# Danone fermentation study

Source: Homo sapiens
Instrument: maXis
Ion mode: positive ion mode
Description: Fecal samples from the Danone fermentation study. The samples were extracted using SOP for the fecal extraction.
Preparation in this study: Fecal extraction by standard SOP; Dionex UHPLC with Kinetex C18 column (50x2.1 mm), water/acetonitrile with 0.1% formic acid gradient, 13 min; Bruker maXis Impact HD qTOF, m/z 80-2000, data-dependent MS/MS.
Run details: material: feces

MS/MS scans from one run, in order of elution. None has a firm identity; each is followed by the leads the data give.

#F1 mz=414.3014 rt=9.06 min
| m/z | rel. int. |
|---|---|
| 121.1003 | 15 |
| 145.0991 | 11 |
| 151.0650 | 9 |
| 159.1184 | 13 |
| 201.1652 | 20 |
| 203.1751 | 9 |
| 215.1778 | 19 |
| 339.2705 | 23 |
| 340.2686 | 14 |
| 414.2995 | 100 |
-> Best ion formula, uncertain: C26H40NO3+. May be an in-source fragment.

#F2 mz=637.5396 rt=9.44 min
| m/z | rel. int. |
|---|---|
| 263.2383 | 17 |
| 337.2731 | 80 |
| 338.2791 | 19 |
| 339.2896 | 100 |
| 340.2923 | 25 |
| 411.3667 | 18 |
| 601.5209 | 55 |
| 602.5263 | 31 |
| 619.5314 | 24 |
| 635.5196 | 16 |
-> Best ion formula, uncertain: C39H73O6+. This ion alone may not settle the call. Estimated probability 0.62.

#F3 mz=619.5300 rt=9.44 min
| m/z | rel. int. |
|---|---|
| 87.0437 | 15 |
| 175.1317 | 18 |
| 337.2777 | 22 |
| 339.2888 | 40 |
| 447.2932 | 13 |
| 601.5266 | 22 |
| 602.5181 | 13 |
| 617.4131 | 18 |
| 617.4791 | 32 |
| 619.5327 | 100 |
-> Likely formula C39H70O5 ([M+H]+, ion C39H71O5+).

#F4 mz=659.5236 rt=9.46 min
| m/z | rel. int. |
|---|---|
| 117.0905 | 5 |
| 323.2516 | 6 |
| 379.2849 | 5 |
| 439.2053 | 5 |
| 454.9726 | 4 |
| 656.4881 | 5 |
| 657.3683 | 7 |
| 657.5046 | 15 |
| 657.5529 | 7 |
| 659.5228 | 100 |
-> Best ion formula, uncertain: C39H72NaO6+. This ion alone may not settle the call.

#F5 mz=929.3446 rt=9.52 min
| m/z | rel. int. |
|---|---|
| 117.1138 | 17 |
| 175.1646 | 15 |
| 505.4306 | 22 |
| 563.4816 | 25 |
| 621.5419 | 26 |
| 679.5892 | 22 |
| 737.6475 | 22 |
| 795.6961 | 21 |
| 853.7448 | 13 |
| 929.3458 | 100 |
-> By mass alone: 117.1138 C4H13N4+.

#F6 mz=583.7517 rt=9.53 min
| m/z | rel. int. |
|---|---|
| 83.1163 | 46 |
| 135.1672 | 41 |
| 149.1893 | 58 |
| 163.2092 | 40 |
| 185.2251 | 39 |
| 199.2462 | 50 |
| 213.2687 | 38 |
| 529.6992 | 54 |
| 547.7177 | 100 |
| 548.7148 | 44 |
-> Neutral losses: H2O + NH3 to 548.7148.

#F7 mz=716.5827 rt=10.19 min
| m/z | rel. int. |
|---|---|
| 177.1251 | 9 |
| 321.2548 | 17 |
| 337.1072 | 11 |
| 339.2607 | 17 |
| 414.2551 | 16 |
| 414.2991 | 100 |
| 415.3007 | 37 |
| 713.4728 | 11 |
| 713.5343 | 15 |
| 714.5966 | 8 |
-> The ion is C44H78NO6+.

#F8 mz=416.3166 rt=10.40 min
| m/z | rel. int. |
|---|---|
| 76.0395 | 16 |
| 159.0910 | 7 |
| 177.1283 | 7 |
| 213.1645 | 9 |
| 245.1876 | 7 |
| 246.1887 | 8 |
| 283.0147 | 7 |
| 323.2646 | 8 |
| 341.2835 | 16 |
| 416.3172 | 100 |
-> Neutral losses: C2H5NO2 to 341.2835. Fragments: 341.2835 C24H37O+, 76.0395 C2H6NO2+. Best ion formula, uncertain: C26H42NO3+.

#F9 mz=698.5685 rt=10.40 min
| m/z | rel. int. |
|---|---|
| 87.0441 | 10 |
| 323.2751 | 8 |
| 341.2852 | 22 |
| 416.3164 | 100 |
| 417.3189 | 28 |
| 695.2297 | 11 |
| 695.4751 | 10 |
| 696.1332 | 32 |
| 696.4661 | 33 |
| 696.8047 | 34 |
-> Best ion formula, uncertain: C44H76NO5+. A better scan would help confirm this.

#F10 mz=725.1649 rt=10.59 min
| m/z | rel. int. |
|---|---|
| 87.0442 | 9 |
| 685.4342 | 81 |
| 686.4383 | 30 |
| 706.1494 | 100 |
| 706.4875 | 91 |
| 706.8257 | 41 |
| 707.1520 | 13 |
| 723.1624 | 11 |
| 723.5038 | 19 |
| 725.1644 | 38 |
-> By mass alone: 87.0442 C4H7O2+.
